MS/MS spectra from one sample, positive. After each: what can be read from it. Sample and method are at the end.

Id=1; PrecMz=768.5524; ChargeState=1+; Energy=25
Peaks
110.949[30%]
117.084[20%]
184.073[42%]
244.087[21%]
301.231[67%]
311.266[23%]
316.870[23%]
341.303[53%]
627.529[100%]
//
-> Ion formula C43H79NO8P+; adduct and structure open. Retention 23.9 min.

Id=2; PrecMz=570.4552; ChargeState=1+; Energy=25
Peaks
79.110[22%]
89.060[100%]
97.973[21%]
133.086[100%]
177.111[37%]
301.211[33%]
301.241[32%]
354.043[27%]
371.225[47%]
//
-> Best ion formula, uncertain: C29H64NO9+. This spectrum alone may not be enough to confirm it. Retention 23.6 min.
Assigned peaks: 89.060 = C4H9O2+; 133.086 = C6H13O3+; 301.241 = C20H31NO+•

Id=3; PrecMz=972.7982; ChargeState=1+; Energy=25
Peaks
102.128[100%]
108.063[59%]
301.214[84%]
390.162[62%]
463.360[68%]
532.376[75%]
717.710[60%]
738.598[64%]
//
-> Best ion formula, uncertain: C61H107NNaO6+. This ion alone may not settle the call. Retention 23.6 min.

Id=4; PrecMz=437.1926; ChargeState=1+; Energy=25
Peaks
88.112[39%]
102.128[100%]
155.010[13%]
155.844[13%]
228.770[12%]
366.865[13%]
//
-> Best ion formula, uncertain: C24H30NaO6+. This ion alone may not settle the call. Much of the strong signal is not assigned to this ion. The spectrum may be mixed. Retention 23.8 min.

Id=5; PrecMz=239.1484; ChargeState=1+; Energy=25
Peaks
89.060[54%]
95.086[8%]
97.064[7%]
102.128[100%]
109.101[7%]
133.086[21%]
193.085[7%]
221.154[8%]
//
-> Best ion formula, uncertain: C10H23O6+. Much of the strong signal is not assigned to this ion. The spectrum may be mixed. Retention 23.6 min.

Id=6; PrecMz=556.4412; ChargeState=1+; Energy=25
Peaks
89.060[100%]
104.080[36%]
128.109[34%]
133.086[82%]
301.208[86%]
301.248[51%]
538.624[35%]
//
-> C28H62NO9+; most likely C28H58O9 as [M+NH4]+. No structure assigned. Much of the strong signal is not assigned to this ion. Retention 23.4 min.

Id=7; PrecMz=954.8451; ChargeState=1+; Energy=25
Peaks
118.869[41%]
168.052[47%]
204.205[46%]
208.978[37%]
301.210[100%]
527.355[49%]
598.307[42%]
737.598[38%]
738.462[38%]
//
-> Best ion formula, uncertain: C61H112NO6+. Much of the strong signal is not assigned to this ion. Retention 23.5 min.

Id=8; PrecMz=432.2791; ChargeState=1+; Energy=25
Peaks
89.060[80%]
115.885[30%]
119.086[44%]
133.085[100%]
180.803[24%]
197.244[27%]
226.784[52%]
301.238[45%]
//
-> Best ion formula, uncertain: C18H42NO10+. The spectrum may be mixed. Retention 23.4 min.
Assigned peaks: 89.060 = C4H9O2+; 119.086 = C9H11+; 133.085 = C6H13O3+; 301.238 = C17H33O4+

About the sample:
MS platform: Thermo Q Exactive Plus Orbitrap
Study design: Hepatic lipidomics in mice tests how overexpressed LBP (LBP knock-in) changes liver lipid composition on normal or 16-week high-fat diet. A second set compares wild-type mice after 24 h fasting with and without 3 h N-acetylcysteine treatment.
Method: positive mode, reversed phase C18
Run type: pooled QC
Sample: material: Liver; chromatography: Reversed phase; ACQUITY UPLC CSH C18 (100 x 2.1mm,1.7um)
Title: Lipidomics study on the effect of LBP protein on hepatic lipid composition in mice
